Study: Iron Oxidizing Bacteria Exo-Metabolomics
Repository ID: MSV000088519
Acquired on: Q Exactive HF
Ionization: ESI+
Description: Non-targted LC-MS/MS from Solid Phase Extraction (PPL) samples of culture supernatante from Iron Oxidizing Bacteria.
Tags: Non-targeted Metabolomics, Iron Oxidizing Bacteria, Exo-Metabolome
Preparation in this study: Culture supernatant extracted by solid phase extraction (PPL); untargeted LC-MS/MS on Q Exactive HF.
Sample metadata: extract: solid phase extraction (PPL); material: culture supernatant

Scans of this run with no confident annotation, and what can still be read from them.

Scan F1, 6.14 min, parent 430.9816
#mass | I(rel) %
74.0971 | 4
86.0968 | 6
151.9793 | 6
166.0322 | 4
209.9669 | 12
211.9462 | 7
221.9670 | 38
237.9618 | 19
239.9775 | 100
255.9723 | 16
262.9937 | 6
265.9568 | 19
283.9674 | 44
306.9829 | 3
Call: Reads as inorganic or metal-containing ion.

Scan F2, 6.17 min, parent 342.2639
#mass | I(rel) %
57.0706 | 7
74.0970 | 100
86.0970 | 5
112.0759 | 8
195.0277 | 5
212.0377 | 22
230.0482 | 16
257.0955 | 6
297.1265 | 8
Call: Formula candidates: C19H36NO4+, score 0.71. If C19H36NO4+: fragments: 112.0759 C6H10NO+, 86.0970 C5H12N+, 74.0970 C4H12N+, 57.0706 C4H9+.

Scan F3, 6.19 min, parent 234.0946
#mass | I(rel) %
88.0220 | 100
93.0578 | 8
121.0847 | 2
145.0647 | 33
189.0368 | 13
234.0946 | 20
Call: Neutral losses: C2H7N to 189.0368. Assigned ions: 189.0368 C11H9OS+, 145.0647 C10H9O+, 88.0220 C3H6NS+. Tentative composition C13H16NOS+.
Candidates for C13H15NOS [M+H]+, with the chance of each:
CN(C)C(=S)C(=O)c1ccc2c(c1)CCC2 (in silico), p=11%
none of these, p=89%

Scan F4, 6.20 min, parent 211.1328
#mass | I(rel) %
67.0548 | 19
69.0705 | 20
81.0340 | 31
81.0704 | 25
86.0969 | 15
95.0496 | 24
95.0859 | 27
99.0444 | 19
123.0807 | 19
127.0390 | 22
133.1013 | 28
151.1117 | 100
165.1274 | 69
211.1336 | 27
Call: Neutral losses: CH2O2 to 165.1274, C2H4O2 to 151.1117. Small ions: 151.1117 C10H15O+, 133.1013 C10H13+, 81.0340 C5H5O+.

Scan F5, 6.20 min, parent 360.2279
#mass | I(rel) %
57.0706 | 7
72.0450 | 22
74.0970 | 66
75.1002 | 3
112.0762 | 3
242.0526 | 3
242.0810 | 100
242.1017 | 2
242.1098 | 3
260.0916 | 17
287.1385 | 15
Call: Small ions: 74.0970 C4H12N+, 72.0450 C3H6NO+.

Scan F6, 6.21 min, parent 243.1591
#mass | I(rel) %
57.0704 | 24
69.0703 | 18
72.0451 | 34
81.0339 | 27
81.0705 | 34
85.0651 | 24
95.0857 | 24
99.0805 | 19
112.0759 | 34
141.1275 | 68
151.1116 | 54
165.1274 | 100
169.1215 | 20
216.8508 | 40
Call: Likely formula C13H22O4 ([M+H]+, ion C13H23O4+).

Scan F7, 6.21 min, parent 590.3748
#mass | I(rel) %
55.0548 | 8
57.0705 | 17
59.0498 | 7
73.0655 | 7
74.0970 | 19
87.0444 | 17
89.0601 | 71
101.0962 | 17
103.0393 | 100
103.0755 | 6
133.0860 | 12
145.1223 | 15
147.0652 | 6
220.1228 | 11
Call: Tentatively CCCCOCCOCCOCCOCCOCCOCCOCCOCCOCCOCCOCC(=O)O (C26H52O13, [M+NH4]+). Likely class: Carboxylic acids and derivatives.
Candidates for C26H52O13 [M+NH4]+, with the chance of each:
CCCCOCCOCCOCCOCCOCCOCCOCCOCCOCCOCCOCC(=O)O, p=67%
none of these, p=33%

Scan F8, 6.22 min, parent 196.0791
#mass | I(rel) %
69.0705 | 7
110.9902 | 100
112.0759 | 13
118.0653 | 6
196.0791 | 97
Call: Assigned ions: 112.0759 C6H10NO+, 110.9902 C5H3OS+, 69.0705 C5H9+. Tentatively piperidin-1-yl(thiophen-2-yl)methanone, O=C(c1cccs1)N1CCCCC1 (C10H13NOS, [M+H]+).
Candidates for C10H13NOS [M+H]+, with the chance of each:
piperidin-1-yl(thiophen-2-yl)methanone, O=C(c1cccs1)N1CCCCC1, p=63%
none of these, p=37%

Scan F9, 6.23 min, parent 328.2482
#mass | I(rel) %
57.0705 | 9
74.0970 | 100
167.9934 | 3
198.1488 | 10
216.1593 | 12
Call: Tentative composition C18H34NO4+.

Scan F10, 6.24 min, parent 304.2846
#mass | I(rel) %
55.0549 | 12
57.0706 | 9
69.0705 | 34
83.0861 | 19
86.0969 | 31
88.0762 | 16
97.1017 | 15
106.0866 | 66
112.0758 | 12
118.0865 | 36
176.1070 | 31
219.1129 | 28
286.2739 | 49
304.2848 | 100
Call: Neutral losses: H2O to 286.2739. Assigned ions: 118.0865 C5H12NO2+, 106.0866 C4H12NO2+, 86.0969 C5H12N+, 69.0705 C5H9+. Likely formula C17H37NO3 ([M+H]+, ion C17H38NO3+).
Candidates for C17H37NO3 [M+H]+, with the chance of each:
CCCCCCCCCCCC(O)CN(CCO)CCO (in silico), p=14%
CCCCCCCCCC(O)CCCN(CCO)CCO (in silico), p=3%
none of these, p=83%

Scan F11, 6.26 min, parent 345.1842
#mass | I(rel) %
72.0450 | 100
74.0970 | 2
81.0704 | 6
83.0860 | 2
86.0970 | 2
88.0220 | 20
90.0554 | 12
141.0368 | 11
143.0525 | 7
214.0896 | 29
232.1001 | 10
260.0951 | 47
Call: Fragments: 260.0951 C11H18NO4S+, 214.0896 C10H16NO2S+, 72.0450 C3H6NO+. Tentative composition C16H29N2O4S+.

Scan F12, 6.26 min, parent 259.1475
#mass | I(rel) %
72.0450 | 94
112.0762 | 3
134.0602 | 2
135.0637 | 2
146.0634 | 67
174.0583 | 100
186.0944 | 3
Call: Small ions: 72.0450 C3H6NO+. Formula candidates: C12H23N2O2S+, score 0.89.

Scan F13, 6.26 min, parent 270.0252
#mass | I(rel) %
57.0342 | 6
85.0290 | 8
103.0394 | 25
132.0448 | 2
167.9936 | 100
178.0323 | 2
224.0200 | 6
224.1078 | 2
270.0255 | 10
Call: Likely formula C11H11NO3S2 ([M+H]+, ion C11H12NO3S2+). Likely class: Benzothiazoles.
Candidates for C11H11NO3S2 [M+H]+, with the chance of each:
O=C(O)C(O)CCSc1nc2ccccc2s1 (in silico), p=13%
4-(1,3-benzothiazol-2-ylsulfanyl)-3-hydroxybutanoic acid, O=C(O)CC(O)CSc1nc2ccccc2s1, p=11%
none of these, p=76%

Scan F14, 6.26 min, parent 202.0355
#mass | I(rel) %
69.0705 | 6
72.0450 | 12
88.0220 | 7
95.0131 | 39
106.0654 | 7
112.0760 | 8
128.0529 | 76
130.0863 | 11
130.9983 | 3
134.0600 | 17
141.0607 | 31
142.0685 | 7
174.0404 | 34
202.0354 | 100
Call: Neutral losses: CO to 174.0404. Small ions: 174.0404 C6H8NO5+, 95.0131 C5H3O2+, 72.0450 C3H6NO+.

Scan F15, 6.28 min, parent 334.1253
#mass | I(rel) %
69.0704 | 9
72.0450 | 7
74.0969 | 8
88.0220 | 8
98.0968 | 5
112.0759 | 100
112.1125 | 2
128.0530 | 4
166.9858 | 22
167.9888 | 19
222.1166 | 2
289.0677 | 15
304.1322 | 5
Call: Neutral losses: C2H7N to 289.0677. Small ions: 112.0759 C6H10NO+, 74.0969 C4H12N+, 69.0704 C5H9+. Formula candidates: C13H24N3O3S2+, score 0.11.

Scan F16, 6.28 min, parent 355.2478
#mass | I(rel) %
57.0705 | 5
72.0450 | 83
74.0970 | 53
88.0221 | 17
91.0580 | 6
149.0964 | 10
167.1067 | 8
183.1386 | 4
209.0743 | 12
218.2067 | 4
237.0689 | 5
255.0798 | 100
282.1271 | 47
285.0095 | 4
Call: Tentative composition C20H35O5+. Another ion of the same compound would help confirm this. Much of the strong signal is not assigned to this ion.

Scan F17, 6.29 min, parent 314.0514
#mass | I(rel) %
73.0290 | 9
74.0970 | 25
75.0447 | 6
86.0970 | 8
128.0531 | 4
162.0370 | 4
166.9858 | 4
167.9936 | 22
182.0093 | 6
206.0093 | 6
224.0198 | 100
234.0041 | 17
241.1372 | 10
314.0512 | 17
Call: Neutral losses: C6H10O4 to 167.9936. Likely formula C13H15NO4S2 ([M+H]+, ion C13H16NO4S2+).
Candidates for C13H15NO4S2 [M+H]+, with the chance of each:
CC(O)(CSc1nc2ccccc2s1)C(=O)OCCO (in silico), p=10%
none of these, p=90%

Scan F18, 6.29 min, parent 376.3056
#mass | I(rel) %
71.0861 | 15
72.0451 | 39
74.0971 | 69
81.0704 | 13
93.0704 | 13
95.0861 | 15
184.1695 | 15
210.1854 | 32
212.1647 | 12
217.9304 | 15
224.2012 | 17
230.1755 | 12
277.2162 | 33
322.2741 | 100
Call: Neutral losses: 3 H2O to 322.2741. Likely formula C20H41NO5 ([M+H]+, ion C20H42NO5+).

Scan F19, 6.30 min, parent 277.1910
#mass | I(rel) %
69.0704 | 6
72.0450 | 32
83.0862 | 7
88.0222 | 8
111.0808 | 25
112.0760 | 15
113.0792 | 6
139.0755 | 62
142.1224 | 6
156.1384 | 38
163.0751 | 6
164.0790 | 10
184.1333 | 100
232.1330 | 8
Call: Tentatively N',N'-dimethyl-N-phenyloctanediamide, CN(C)C(=O)CCCCCCC(=O)Nc1ccccc1 or a related isomer (C16H24N2O2, [M+H]+). Likely class: Benzene and substituted derivatives.
Candidates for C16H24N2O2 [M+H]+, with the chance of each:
N',N'-dimethyl-N-phenyloctanediamide, CN(C)C(=O)CCCCCCC(=O)Nc1ccccc1, p=37%
none of these, p=63%

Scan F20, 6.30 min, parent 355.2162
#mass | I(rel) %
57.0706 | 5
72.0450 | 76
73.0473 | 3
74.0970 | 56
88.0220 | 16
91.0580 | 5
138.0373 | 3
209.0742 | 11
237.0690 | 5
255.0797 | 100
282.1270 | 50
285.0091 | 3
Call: Small ions: 74.0970 C4H12N+, 72.0450 C3H6NO+, 57.0706 C4H9+.

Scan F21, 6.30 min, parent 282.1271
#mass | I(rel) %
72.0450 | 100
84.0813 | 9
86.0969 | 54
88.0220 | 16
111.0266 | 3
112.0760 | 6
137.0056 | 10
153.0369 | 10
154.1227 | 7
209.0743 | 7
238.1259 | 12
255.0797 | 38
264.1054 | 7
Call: Small ions: 86.0969 C5H12N+, 84.0813 C5H10N+, 72.0450 C3H6NO+. Possible markers: 86.0969 (leucine or isoleucine immonium).

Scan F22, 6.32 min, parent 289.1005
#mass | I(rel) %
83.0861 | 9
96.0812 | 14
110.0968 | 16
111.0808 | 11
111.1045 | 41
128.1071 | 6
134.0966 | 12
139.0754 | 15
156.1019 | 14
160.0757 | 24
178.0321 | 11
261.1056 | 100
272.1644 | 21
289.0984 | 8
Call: Neutral losses: CO to 261.1056. Small ions: 160.0757 C10H10NO+, 110.0968 C7H12N+, 96.0812 C6H10N+.

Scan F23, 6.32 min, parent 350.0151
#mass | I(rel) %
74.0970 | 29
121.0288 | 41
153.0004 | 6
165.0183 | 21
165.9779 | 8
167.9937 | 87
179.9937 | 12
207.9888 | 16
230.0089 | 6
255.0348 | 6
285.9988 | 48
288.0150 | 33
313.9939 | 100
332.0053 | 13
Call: Neutral losses: H2O to 332.0053, 2 H2O to 313.9939, CH2O2 + H2O to 285.9988. Likely formula C15H11NO5S2 ([M+H]+, ion C15H12NO5S2+).

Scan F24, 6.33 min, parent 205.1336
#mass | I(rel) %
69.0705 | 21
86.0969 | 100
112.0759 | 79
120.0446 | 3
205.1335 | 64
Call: [M+H]+ of C12H16N2O, probably N-phenylpiperidine-1-carboxamide, O=C(Nc1ccccc1)N1CCCCC1.
Candidates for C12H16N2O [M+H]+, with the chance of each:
N-phenylpiperidine-1-carboxamide, O=C(Nc1ccccc1)N1CCCCC1, p=76%
none of these, p=24%

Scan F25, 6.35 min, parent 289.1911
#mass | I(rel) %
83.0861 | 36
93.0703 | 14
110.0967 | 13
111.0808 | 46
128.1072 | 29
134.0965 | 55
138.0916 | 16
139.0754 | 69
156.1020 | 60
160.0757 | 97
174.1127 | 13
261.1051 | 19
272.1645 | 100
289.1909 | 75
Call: Neutral losses: NH3 to 272.1645. Likely formula C17H24N2O2 ([M+H]+, ion C17H25N2O2+).

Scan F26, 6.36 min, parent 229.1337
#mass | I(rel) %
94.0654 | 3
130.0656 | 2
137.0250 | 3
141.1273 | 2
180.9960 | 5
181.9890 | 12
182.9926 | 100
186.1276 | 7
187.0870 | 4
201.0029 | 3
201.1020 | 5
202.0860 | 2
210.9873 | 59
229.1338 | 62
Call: Tentative composition C14H17N2O+. Another ion of the same compound would help confirm this. Much of the strong signal is not assigned to this ion.

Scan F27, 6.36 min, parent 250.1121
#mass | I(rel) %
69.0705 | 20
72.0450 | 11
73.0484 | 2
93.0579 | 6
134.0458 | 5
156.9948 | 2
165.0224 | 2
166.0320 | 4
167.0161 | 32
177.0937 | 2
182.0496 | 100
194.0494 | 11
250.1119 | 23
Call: Neutral losses: C4H8 to 194.0494, C5H8 to 182.0496. Tentatively N-(3-methylbut-2-enyl)-2-methylsulfanyl-7H-purin-6-amine, CSc1nc(NCC=C(C)C)c2[nH]cnc2n1 (C11H15N5S, [M+H]+).
Candidates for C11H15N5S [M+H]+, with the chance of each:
N-(3-methylbut-2-enyl)-2-methylsulfanyl-7H-purin-6-amine, CSc1nc(NCC=C(C)C)c2[nH]cnc2n1, p=58%
none of these, p=42%

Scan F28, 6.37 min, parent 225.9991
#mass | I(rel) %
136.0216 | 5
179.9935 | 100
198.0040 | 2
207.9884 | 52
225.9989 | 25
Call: Neutral losses: H2O to 207.9884, CH2O2 to 179.9935. [M+H]+ of C9H7NO2S2, probably 2-(1,3-benzothiazol-2-ylsulfanyl)acetic acid, O=C(O)CSc1nc2ccccc2s1.
Candidates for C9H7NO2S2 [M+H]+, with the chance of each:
2-(1,3-benzothiazol-2-ylsulfanyl)acetic acid, O=C(O)CSc1nc2ccccc2s1, p=79%
none of these, p=21%

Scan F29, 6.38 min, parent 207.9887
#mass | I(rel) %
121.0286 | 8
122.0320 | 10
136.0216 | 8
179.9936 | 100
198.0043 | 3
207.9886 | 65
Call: Neutral losses: CO to 179.9936. Assigned ions: 179.9936 C8H6NS2+, 136.0216 C7H6NS+. [M+H-H2O]+ of C9H7NO2S2, probably 2-(1,3-benzothiazol-2-ylsulfanyl)acetic acid, O=C(O)CSc1nc2ccccc2s1.
Candidates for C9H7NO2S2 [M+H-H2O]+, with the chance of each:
2-(1,3-benzothiazol-2-ylsulfanyl)acetic acid, O=C(O)CSc1nc2ccccc2s1, p=77%
none of these, p=23%
